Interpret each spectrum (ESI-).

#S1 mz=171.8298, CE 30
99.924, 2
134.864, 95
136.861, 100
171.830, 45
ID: Reads as inorganic or metal-containing ion. This scan alone may not settle the call. (p = 0.78). Retention 4 s.

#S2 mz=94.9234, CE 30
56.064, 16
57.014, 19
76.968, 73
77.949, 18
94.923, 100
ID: Reads as inorganic or metal-containing ion. (p = 0.65). Retention 46 s.

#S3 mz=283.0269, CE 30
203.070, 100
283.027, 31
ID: Precursor loses SO3 to 203.070. Best ion formula, uncertain: C10H12NaO6S-. This ion alone may not settle the call. Retention 61 s.

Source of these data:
Species: Homo sapiens
Mass spectrometer: Thermo Q Exactive Plus Orbitrap
Time: time point 5
Material: jejunum lumen supernatant
Method: HILIC, negative mode
Sample metadata: factor: Time point 5
Dataset: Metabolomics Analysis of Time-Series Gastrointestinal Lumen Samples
